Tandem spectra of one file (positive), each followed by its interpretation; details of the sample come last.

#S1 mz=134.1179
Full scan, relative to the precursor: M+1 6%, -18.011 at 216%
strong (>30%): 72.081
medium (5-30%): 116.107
Likely formula C6H15NO2 ([M+H]+, ion C6H16NO2+). RT 465 s. Energy setting: 30.
Peak formulas, by exact mass: 116.107 = C6H14NO+ (H2O lost); 72.081 = C4H10N+ (C2H6O2 lost)

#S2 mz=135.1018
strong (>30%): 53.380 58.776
The ion is C6H15O3+. A better scan would help confirm this. Much of the strong signal is not assigned to this ion. RT 466 s. Energy setting: 30.

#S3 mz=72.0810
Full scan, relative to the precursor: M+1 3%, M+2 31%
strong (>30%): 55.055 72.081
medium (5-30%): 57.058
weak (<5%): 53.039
The ion is C4H10N+. RT 467 s. Energy setting: 30.
Peak formulas, by exact mass: 72.081 = C4H10N+ precursor; 55.055 = C4H7+ (NH3 lost)

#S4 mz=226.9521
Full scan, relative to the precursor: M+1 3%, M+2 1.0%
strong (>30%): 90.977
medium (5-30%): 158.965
Likely salt cluster ion: C3HO4F3Na3+. RT 467 s. Energy setting: 30.

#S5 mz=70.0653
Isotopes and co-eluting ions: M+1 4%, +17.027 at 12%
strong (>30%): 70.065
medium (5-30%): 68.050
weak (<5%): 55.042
The ion is C4H8N+. RT 468 s. Energy setting: 30.

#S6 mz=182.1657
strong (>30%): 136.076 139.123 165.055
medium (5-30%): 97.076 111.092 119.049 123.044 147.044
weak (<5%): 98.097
The ion is C10H20N3+. A better scan would help confirm this. Much of the strong signal is not assigned to this ion. The spectrum may be mixed. RT 470 s. Energy setting: 30.

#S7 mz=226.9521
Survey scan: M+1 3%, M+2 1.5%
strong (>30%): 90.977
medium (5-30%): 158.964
Likely salt cluster ion: C3HO4F3Na3+. RT 471 s. Energy setting: 30.

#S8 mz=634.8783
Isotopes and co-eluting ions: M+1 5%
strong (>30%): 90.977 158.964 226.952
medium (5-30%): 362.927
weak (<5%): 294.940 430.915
Reads as inorganic or metal-containing ion. RT 471 s. Energy setting: 30.

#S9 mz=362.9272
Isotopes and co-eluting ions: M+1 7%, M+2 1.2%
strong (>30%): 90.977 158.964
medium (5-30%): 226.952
Reads as inorganic or metal-containing ion. RT 471 s. Energy setting: 30.

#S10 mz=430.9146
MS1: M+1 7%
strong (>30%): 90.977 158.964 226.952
Likely salt cluster ion: C6H6O12Na7+. RT 472 s. Energy setting: 30.

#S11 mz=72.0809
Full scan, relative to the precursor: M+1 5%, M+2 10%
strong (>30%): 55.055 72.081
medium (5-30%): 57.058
The ion is C4H10N+. RT 472 s. Energy setting: 30.
Peak formulas, by exact mass: 72.081 = C4H10N+ precursor; 55.055 = C4H7+ (NH3 lost)

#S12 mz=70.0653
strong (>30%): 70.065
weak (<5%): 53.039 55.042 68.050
The ion is C4H8N+. RT 472 s. Energy setting: 30.

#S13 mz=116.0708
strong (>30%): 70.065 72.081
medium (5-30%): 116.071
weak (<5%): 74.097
Likely Proline, O=C(O)C1CCCN1 (C5H9NO2, [M+H]+). Likely class: Carboxylic acids and derivatives. The spectrum may be mixed. RT 472 s. Energy setting: 30.
Peak formulas, by exact mass: 116.071 = C5H10NO2+ precursor; 72.081 = C4H10N+ (CO2 lost); 70.065 = C4H8N+ pyrrolinium (proline/pyrrolidine immonium)
Ranked candidates for C5H9NO2 [M+H]+: Proline, O=C(O)C1CCCN1 (0.85); not listed (0.15)

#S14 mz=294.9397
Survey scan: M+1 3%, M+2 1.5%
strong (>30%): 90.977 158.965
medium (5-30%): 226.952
Reads as inorganic or metal-containing ion. RT 472 s. Energy setting: 30.

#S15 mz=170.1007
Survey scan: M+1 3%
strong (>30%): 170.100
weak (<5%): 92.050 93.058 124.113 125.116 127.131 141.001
By mass alone: 124.113 C8H14N+. RT 473 s. Energy setting: 30.

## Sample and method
Sample origin: Homo sapiens
Mass spectrometer: Thermo Q Exactive Plus Orbitrap
This injection: time: time point 3; material: jejunum lumen supernatant; method: HILIC, positive mode; factor: Time point 3
Title: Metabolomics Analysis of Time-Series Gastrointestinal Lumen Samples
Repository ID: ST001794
